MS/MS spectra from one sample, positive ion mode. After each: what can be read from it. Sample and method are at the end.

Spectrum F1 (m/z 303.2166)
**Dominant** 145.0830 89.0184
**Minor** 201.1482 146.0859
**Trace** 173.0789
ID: The ion is C16H31O5+. This scan alone may not settle the call. Much of the strong signal is not assigned to this ion. RT 4.9 min.

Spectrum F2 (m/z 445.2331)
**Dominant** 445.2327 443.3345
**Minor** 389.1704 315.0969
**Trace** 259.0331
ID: Tentative composition C20H39NaO7P+. RT 4.9 min.

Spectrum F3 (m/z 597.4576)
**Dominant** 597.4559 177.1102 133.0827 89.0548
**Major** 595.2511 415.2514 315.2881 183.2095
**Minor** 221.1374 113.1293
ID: C31H65O10+; most likely C31H64O10 as [M+H]+. No structure assigned. Likely class: Organooxygen compounds. RT 5.0 min.
Structure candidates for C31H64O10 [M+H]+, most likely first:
CCCCCCCCCCCCCOCCOCCOCCOCCOCCOCCOCCOCCOCCO, p=0.35
CCCCCCCCCCC(C)COCCOCCOCCOCCOCCOCCOCCOCCOCCO, p=0.04
CC(C)CCCCCCCCCCOCCOCCOCCOCCOCCOCCOCCOCCOCCO, p=0.04
CCCCCCCC(CCCCC)OCCOCCOCCOCCOCCOCCOCCOCCOCCO, p=0.03
something else, p=0.54
Fragment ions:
m/z 177.1102 C8H17O4+
m/z 183.2095 C13H27+
m/z 221.1374 C10H21O5+
m/z 315.2881 C19H39O3+
m/z 415.2514 C18H39O10+ loss of C13H26
m/z 597.4559 precursor

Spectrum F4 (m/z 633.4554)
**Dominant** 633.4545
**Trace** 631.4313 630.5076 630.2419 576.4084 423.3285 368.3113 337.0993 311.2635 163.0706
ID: Tentative composition C32H66NaO10+. Another ion of the same compound would help confirm this. RT 5.0 min.

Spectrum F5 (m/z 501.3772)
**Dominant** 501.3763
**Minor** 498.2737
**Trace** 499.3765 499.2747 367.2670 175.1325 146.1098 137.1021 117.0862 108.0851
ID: Tentative composition C26H54NaO7+. Another ion of the same compound would help confirm this. RT 5.0 min.

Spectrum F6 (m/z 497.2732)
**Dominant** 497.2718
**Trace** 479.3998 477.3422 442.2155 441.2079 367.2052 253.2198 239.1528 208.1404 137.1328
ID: C24H42NaO9+; most likely C24H42O9 as [M+Na]+. No structure assigned. Likely class: Carboxylic acids and derivatives. Another ion of the same compound would help confirm this. RT 5.0 min.
Fragment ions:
m/z 137.1328 C10H17+
m/z 367.2052 C18H32NaO6+ loss of C6H10O3
m/z 441.2079 C20H34NaO9+ loss of C4H8
m/z 497.2718 precursor

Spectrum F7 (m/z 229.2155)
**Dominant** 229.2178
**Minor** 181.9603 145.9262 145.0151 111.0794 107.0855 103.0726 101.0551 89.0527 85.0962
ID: The ion is C14H29O2+. This scan alone may not settle the call. RT 5.1 min.

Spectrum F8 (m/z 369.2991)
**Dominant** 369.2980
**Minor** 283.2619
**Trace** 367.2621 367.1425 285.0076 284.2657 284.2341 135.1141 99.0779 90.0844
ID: Tentative composition C22H41O4+. RT 5.1 min.
Structure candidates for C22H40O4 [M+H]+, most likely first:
2-(2-methylprop-2-enoyloxy)ethyl hexadecanoate, C=C(C)C(=O)OCCOC(=O)CCCCCCCCCCCCCCC, p=0.37
something else, p=0.63
Fragment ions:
m/z 283.2619 C18H35O2+ loss of C4H6O2
m/z 369.2980 precursor

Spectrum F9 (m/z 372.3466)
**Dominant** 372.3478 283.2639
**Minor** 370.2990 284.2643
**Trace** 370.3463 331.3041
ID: [M]+ of C22H46NO3; a weak lead is 2-hexadecanoyloxyethyl-(2-hydroxyethyl)-dimethylazanium, CCCCCCCCCCCCCCCC(=O)OCC[N+](C)(C)CCO or something close to it. RT 5.1 min.
Structure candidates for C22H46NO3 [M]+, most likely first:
2-hexadecanoyloxyethyl-(2-hydroxyethyl)-dimethylazanium, CCCCCCCCCCCCCCCC(=O)OCC[N+](C)(C)CCO, p=0.68
something else, p=0.32
Fragment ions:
m/z 283.2639 C18H35O2+ loss of C4H11NO
m/z 372.3478 precursor

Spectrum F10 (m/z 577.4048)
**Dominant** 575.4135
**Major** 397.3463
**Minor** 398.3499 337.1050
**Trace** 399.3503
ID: Tentative composition C34H57O7+. This scan alone may not settle the call. Much of the strong signal is not assigned to this ion. RT 5.1 min.

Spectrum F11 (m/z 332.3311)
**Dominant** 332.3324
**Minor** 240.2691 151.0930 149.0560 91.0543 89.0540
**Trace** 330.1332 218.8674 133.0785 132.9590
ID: Tentative composition C23H42N+. RT 5.1 min.

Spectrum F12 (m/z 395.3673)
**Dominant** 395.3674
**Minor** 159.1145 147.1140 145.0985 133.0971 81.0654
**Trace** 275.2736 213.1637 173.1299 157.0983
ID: Tentative composition C29H47+. This scan alone may not settle the call. RT 5.1 min.

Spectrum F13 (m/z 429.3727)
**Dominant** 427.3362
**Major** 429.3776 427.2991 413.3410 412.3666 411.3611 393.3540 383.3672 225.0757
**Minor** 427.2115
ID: Tentative composition C29H49O2+. RT 5.1 min.

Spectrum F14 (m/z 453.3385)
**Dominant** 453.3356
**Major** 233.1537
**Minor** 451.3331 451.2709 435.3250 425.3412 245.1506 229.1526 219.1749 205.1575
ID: Tentative composition C30H45O3+. RT 5.2 min.

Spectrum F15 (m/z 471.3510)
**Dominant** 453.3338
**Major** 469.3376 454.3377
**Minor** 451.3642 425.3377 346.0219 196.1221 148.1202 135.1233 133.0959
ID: Tentative composition C30H47O4+. This scan alone may not settle the call. RT 5.2 min.
Structure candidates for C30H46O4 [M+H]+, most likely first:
enoxolone, CC1(C(=O)O)CCC2(C)CCC3(C)C(=CC(=O)C4C5(C)CCC(O)C(C)(C)C5CCC43C)C2C1, p=0.19
Gypsogenin, CC1(C)CCC2(C(=O)O)CCC3(C)C(=CCC4C5(C)CCC(O)C(C)(C=O)C5CCC43C)C2C1, p=0.04
something else, p=0.77
Fragment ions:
m/z 425.3377 C29H45O2+ loss of CH2O2
m/z 453.3338 C30H45O3+ loss of H2O

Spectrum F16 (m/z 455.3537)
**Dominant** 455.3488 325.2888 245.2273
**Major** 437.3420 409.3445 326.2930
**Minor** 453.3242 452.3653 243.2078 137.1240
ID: Tentative composition C30H47O3+. RT 5.2 min.
Fragment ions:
m/z 243.2078 C18H27+
m/z 245.2273 C18H29+
m/z 325.2888 C24H37+ loss of C6H10O3
m/z 409.3445 C29H45O+ loss of CH2O2
m/z 437.3420 C30H45O2+ loss of H2O
m/z 455.3488 precursor

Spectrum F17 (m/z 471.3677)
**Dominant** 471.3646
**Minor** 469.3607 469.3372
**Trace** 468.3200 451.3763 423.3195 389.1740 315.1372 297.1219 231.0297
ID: Unassigned. RT 5.2 min.

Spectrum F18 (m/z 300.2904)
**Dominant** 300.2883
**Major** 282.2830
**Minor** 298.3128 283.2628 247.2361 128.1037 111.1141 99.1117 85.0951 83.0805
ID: Tentative composition C18H38NO2+. RT 5.2 min.

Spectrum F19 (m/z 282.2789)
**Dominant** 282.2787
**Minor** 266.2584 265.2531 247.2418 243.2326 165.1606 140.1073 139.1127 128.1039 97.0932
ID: Tentative composition C18H36NO+. RT 5.2 min.

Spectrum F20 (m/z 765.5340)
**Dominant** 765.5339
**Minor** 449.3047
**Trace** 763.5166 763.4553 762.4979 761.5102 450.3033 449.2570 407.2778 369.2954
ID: Tentative composition C42H79NaO8P+. Another ion of the same compound would help confirm this. RT 5.2 min.

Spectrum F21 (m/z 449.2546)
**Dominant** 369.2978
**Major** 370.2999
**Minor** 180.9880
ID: Likely 2-[2-(2-tetradecoxyethoxy)ethoxy]ethyl hydrogen sulfate, CCCCCCCCCCCCCCOCCOCCOCCOS(=O)(=O)O or a close isomer (C20H42O7S, [M+Na]+). Likely class: Organic sulfuric acids and derivatives. RT 5.2 min.
Structure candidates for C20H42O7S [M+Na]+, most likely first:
2-[2-(2-tetradecoxyethoxy)ethoxy]ethyl hydrogen sulfate, CCCCCCCCCCCCCCOCCOCCOCCOS(=O)(=O)O, p=0.77
something else, p=0.23
Fragment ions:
m/z 369.2978 C20H42NaO4+ loss of SO3

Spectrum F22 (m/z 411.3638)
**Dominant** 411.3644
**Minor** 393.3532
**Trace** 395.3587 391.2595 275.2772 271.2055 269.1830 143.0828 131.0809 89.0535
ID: Tentative composition C29H47O+. This scan alone may not settle the call. RT 5.3 min.

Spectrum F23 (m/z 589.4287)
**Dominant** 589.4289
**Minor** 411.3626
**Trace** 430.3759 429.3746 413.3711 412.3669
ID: Tentative composition C30H62NaO9+. Another ion of the same compound would help confirm this. RT 5.3 min.

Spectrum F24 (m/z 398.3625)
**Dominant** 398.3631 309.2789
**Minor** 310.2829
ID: [M]+ of C24H48NO3; a weak lead is CCCCCCCCC=CCCCCCCCC(=O)OCC[N+](C)(C)CCO or something close to it. Likely class: Fatty Acyls. RT 5.3 min.
Structure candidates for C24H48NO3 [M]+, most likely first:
CCCCCCCCC=CCCCCCCCC(=O)OCC[N+](C)(C)CCO, p=0.58
something else, p=0.42
Fragment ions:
m/z 309.2789 C20H37O2+ loss of C4H11NO
m/z 398.3631 precursor

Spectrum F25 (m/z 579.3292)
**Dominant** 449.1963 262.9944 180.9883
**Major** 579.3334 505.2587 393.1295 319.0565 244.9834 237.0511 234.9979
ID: Tentative composition C28H52O10P+. RT 5.3 min.
Fragment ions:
m/z 180.9883 C4H6O6P+
m/z 234.9979 C7H8O7P+
m/z 244.9834 C8H6O7P+
m/z 393.1295 C16H26O9P+ loss of C12H26O
m/z 449.1963 C20H34O9P+ loss of C8H18O
m/z 505.2587 C24H42O9P+ loss of C4H10O
m/z 579.3334 precursor

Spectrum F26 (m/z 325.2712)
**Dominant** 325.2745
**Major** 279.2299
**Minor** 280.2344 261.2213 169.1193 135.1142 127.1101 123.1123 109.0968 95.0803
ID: Tentative composition C20H37O3+. RT 5.4 min.

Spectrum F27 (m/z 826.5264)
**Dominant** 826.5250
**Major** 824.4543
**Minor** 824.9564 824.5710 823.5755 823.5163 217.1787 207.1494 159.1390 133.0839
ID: Tentative composition C46H78NNaO8P+. Another ion of the same compound would help confirm this. RT 5.4 min.

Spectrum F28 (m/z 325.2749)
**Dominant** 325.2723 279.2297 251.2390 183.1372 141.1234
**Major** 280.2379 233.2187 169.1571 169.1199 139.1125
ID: The ion is C20H37O3+. RT 5.4 min.
Fragment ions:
m/z 139.1125 C9H15O+ loss of C11H22O2
m/z 169.1199 C10H17O2+ loss of C10H20O
m/z 169.1571 C11H21O+ loss of C9H16O2
m/z 183.1372 C11H19O2+ loss of C9H18O
m/z 279.2297 C18H31O2+ loss of C2H6O
m/z 325.2723 precursor

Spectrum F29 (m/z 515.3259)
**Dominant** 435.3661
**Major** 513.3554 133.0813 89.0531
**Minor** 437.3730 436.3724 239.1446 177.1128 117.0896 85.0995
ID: Losses from the precursor: SO3 to 435.3661. Fragments with one fitting formula: 85.0995 C6H13+. RT 5.4 min.

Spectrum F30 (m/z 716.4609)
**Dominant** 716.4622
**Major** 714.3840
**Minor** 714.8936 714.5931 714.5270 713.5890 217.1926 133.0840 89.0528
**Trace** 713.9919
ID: Tentative composition C34H70NO12S+. This scan alone may not settle the call. RT 5.4 min.

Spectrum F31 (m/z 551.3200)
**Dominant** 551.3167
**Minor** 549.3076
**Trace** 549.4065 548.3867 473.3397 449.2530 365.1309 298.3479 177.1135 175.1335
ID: Unknown. RT 5.4 min.

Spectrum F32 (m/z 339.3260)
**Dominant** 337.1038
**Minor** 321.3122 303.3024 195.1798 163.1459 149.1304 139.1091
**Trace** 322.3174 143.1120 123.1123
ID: Tentative composition C22H43O2+. Much of the strong signal is not assigned to this ion. RT 5.4 min.

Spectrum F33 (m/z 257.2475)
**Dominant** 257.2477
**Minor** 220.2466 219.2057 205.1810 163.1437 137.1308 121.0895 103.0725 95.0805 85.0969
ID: The ion is C16H33O2+. RT 5.4 min.

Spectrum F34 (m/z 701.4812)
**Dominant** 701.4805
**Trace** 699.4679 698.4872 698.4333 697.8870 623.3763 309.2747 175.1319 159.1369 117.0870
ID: Tentative composition C36H70NaO11+. This scan alone may not settle the call. RT 5.5 min.

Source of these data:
Organism or sample type: Homo sapiens
Mass spectrometer: maXis
Run details: clinical group: healthy; material: skin
Project: DrugMetabolism
